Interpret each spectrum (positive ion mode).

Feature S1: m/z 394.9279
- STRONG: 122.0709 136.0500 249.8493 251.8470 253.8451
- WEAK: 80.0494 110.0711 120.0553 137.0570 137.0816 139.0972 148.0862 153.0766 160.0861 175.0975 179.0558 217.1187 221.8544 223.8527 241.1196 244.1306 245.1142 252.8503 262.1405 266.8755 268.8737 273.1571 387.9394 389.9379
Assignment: Low-mass fragments fit 122.0709 C6H8N3+, 120.0553 C6H6N3+, 110.0711 C5H8N3+, 80.0494 C5H6N+. tR 384 s.

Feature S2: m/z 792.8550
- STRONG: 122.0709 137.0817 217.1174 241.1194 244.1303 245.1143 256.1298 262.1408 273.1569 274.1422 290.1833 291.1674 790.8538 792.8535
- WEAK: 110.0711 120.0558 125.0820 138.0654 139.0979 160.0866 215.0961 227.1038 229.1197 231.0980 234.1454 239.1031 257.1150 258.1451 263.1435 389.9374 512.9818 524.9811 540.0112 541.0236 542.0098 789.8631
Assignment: Low-mass fragments fit 160.0866 C9H10N3+, 139.0979 C6H11N4+, 138.0654 C6H8N3O+, 125.0820 C5H9N4+, 122.0709 C6H8N3+. tR 384 s.

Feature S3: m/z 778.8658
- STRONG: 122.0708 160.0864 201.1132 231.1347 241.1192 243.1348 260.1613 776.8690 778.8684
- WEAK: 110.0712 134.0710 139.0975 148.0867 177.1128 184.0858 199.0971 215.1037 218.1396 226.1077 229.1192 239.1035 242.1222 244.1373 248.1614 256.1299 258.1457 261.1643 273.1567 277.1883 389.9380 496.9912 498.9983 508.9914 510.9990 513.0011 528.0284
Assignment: Low-mass fragments fit 160.0864 C9H10N3+, 148.0867 C8H10N3+, 139.0975 C6H11N4+, 122.0708 C6H8N3+, 110.0712 C5H8N3+. tR 386 s.

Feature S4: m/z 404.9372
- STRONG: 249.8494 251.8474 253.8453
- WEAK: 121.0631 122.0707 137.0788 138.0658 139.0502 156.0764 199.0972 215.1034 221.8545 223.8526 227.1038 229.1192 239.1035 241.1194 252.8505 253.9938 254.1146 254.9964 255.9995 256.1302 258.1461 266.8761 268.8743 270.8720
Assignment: Low-mass fragments fit 156.0764 C6H10N3O2+, 138.0658 C6H8N3O+. tR 386 s.

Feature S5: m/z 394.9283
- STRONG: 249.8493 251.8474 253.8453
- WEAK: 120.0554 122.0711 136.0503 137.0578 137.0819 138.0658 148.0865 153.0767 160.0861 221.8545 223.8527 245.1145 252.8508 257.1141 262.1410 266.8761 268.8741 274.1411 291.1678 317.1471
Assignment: Low-mass fragments fit 138.0658 C6H8N3O+, 122.0711 C6H8N3+, 120.0554 C6H6N3+. tR 386 s.

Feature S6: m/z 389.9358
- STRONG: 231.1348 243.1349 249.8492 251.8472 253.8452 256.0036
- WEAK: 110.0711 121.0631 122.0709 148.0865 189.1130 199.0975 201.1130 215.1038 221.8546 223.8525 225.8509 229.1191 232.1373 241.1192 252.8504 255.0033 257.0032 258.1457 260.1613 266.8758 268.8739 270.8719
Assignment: Low-mass fragments fit 148.0865 C8H10N3+, 122.0709 C6H8N3+. tR 387 s.

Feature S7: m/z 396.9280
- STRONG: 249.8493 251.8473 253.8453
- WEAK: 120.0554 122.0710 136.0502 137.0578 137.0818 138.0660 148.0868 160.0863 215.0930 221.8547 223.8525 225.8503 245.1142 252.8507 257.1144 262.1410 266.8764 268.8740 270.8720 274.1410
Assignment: Low-mass fragments fit 160.0863 C9H10N3+, 138.0660 C6H8N3O+, 122.0710 C6H8N3+, 120.0554 C6H6N3+. tR 388 s.

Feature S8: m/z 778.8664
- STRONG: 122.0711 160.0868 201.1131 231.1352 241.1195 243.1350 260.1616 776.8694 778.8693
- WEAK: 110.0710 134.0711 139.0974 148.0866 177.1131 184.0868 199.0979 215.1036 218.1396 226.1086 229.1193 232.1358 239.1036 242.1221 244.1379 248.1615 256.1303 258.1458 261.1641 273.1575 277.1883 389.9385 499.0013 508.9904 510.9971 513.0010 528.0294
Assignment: Low-mass fragments fit 160.0868 C9H10N3+, 148.0866 C8H10N3+, 139.0974 C6H11N4+, 122.0711 C6H8N3+, 110.0710 C5H8N3+. tR 388 s.

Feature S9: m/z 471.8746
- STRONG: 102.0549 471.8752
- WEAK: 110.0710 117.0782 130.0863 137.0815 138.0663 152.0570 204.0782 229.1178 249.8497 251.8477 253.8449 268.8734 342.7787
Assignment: Low-mass fragments fit 130.0863 C6H12NO2+, 110.0710 C5H8N3+, 102.0549 C4H8NO2+. tR 388 s.

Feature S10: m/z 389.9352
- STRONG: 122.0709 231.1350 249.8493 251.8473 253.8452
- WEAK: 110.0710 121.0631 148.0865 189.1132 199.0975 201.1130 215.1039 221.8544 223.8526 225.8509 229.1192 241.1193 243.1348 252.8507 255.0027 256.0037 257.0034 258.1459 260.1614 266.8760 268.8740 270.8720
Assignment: Low-mass fragments fit 148.0865 C8H10N3+, 122.0709 C6H8N3+. tR 389 s.

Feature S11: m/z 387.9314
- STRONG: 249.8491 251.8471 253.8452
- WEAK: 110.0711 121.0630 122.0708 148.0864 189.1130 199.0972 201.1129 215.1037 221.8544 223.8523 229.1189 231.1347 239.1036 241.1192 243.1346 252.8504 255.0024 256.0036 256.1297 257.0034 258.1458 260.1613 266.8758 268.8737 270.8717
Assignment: Low-mass fragments fit 148.0864 C8H10N3+, 122.0708 C6H8N3+. tR 389 s.

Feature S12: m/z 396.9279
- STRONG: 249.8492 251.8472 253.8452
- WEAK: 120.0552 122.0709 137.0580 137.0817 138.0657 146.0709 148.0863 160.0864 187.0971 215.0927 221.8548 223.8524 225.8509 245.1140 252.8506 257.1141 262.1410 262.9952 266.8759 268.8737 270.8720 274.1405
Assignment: Low-mass fragments fit 148.0863 C8H10N3+, 146.0709 C8H8N3+, 122.0709 C6H8N3+, 120.0552 C6H6N3+. tR 389 s.

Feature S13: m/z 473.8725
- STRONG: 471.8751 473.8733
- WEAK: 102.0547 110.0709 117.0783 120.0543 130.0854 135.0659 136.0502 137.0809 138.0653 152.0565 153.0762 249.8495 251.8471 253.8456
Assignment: Low-mass fragments fit 110.0709 C5H8N3+, 102.0547 C4H8NO2+. tR 389 s.

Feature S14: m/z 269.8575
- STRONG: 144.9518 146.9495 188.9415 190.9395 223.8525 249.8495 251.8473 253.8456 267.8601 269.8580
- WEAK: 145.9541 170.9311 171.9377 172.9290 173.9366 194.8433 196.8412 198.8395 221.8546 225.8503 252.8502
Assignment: Reads as inorganic or metal-containing ion. (p = 0.80). tR 390 s.

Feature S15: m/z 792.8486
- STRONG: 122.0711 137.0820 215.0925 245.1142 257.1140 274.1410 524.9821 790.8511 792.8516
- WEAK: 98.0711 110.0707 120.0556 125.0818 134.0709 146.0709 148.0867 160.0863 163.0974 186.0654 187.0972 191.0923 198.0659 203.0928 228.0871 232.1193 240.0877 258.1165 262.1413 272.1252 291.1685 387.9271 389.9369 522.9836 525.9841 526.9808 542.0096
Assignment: Low-mass fragments fit 148.0867 C8H10N3+, 146.0709 C8H8N3+, 134.0709 C7H8N3+, 122.0711 C6H8N3+, 120.0556 C6H6N3+. tR 391 s.

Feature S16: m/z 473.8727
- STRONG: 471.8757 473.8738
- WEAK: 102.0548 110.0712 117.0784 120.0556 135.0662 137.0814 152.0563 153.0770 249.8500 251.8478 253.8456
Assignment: Low-mass fragments fit 120.0556 C6H6N3+, 110.0712 C5H8N3+, 102.0548 C4H8NO2+. tR 391 s.

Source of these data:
Species: Agelas (sponge)
Preparation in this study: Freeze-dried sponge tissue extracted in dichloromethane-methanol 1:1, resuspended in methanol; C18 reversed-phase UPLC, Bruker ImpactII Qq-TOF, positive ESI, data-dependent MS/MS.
This injection: setting: Solomon Islands; material: frozen sponge tissue; extract: dichloromethane-methanol (1:1); method: C18 reversed phase, positive ESI, Bruker ImpactII Qq-TOF
Data set: Mass spec data for marine sponges of disparate phylogeny
